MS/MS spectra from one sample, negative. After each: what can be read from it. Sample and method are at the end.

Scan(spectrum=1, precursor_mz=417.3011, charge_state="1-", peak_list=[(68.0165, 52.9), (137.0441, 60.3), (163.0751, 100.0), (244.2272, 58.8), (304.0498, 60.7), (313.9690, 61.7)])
Best ion formula, uncertain: C26H41O4-. This scan alone may not settle the call. Some main peaks are unassigned, so the spectrum may be mixed. Eluted at 10.6 min. Collision energy 60.

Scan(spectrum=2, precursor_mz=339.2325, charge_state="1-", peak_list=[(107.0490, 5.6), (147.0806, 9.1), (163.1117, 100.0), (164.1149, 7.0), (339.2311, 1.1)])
[M-H]- of C23H32O2; best candidate, uncertain: 2,2`-Methylenebis(6-tert-butyl-p-cresol), Cc1cc(Cc2cc(C)cc(C(C)(C)C)c2O)c(O)c(C(C)(C)C)c1. Eluted at 10.7 min. Collision energy 60.

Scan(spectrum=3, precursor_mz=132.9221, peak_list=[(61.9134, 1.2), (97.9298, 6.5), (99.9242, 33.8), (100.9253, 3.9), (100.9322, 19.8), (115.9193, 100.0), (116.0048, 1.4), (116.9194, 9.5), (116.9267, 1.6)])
Reads as inorganic or metal-containing ion. Eluted at 10.8 min. Collision energy 60.

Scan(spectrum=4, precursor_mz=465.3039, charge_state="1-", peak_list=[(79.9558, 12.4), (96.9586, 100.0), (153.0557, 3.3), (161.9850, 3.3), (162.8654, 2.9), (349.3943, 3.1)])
[M-H]- of C27H46O4S; best candidate, uncertain: cholesterol sulfate, CC(C)CCCC(C)C1CCC2C3CC=C4CC(OS(=O)(=O)O)CCC4(C)C3CCC12C. Eluted at 10.9 min. Collision energy 60.

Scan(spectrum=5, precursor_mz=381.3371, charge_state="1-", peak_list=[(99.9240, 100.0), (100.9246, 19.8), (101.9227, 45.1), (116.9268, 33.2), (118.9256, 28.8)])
Best ion formula, uncertain: C24H45O3-. Some main peaks are unassigned, so the spectrum may be mixed. Eluted at 11.0 min. Collision energy 60.

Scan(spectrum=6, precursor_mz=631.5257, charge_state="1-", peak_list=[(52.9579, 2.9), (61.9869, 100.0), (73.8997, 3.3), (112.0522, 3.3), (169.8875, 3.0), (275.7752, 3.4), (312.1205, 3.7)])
Reads as inorganic or metal-containing ion. Eluted at 11.0 min. Collision energy 60.

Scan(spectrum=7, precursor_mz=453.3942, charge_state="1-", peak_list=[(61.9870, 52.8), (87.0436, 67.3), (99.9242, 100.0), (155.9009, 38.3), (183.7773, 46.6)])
Best ion formula, uncertain: C28H53O4-. This scan alone may not settle the call. Some main peaks are unassigned, so the spectrum may be mixed. Eluted at 11.1 min. Collision energy 60.

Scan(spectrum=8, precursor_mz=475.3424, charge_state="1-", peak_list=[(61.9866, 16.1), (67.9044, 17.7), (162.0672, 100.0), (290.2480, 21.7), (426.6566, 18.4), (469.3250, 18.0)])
Best ion formula, uncertain: C29H47O5-. Eluted at 11.1 min. Collision energy 60.

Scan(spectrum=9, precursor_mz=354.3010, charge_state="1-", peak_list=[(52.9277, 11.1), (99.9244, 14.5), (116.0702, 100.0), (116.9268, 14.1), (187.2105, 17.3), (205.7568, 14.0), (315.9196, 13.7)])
The ion is C21H40NO3-. Some main peaks are unassigned, so the spectrum may be mixed. Eluted at 11.1 min. Collision energy 60.

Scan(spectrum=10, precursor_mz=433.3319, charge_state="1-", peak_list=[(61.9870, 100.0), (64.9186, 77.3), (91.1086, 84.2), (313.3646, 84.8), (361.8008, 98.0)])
Best ion formula, uncertain: C27H45O4-. Some main peaks are unassigned, so the spectrum may be mixed. Eluted at 11.1 min. Collision energy 60.

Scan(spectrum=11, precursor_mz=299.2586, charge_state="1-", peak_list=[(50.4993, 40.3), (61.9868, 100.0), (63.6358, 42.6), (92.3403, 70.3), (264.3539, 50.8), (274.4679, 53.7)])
Best ion formula, uncertain: C18H35O3-. This scan alone may not settle the call. Some main peaks are unassigned, so the spectrum may be mixed. Eluted at 11.2 min. Collision energy 60.

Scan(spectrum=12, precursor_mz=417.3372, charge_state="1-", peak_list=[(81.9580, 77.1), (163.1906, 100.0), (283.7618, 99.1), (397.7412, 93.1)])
Best ion formula, uncertain: C27H45O3-. Some main peaks are unassigned, so the spectrum may be mixed. Eluted at 11.2 min. Collision energy 60.

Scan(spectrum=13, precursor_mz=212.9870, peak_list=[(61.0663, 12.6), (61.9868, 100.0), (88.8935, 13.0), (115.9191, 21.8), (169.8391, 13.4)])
Reads as inorganic or metal-containing ion. Eluted at 11.3 min. Collision energy 60.

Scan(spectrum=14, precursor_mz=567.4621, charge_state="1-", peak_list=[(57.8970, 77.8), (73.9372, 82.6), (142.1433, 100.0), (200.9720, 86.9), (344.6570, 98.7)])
Best ion formula, uncertain: C34H63O6-. This scan alone may not settle the call. Some main peaks are unassigned, so the spectrum may be mixed. Eluted at 11.4 min. Collision energy 60.

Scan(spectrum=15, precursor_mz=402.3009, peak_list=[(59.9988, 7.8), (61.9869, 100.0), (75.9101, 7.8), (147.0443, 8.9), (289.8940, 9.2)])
Best ion formula, uncertain: C25H40NO3-. This scan alone may not settle the call. Some main peaks are unassigned, so the spectrum may be mixed. Eluted at 11.4 min. Collision energy 60.

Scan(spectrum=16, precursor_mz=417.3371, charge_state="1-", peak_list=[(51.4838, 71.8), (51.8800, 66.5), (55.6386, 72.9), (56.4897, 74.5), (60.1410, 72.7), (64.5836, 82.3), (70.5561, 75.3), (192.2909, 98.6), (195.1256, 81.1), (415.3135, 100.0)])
Best ion formula, uncertain: C27H45O3-. This scan alone may not settle the call. Some main peaks are unassigned, so the spectrum may be mixed. Eluted at 11.4 min. Collision energy 60.

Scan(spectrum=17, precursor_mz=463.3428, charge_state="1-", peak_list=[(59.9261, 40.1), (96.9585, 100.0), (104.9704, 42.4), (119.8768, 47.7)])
Best ion formula, uncertain: C28H47O5-. Some main peaks are unassigned, so the spectrum may be mixed. Eluted at 11.4 min. Collision energy 60.

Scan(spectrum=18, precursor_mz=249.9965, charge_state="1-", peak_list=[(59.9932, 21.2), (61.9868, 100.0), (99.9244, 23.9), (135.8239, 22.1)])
Reads as inorganic or metal-containing ion. Eluted at 11.5 min. Collision energy 60.

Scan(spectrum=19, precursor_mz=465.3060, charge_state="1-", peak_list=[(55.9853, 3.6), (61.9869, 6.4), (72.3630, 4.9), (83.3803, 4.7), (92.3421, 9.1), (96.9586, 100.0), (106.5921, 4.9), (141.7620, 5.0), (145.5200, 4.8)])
The ion is C27H45O4S-. Some main peaks are unassigned, so the spectrum may be mixed. Eluted at 11.5 min. Collision energy 60.

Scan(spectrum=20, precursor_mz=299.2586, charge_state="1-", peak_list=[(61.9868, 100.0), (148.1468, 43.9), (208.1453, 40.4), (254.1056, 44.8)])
Best ion formula, uncertain: C18H35O3-. Some main peaks are unassigned, so the spectrum may be mixed. Eluted at 11.5 min. Collision energy 60.

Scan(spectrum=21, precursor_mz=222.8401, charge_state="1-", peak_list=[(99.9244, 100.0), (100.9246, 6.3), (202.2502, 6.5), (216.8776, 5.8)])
Reads as inorganic or metal-containing ion. Eluted at 11.5 min. Collision energy 60.

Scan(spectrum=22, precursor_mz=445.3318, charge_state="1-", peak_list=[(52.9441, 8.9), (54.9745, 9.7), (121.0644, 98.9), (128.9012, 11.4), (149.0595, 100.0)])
Best ion formula, uncertain: C28H45O4-. Some main peaks are unassigned, so the spectrum may be mixed. Eluted at 11.6 min. Collision energy 60.

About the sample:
Source: Rattus norvegicus
Acquired on: Thermo Q Exactive Orbitrap
Sample: health: CCl4-induced liver fibrosis; dose: 100 mg/kg body weight; time: 2 weeks; material: feces; concentration: 100 mg/kg (body weight); chromatography: Reversed phase; ACQUITY UPLC HSS T3 (100 x 2.1mm, 1.8um)
Title: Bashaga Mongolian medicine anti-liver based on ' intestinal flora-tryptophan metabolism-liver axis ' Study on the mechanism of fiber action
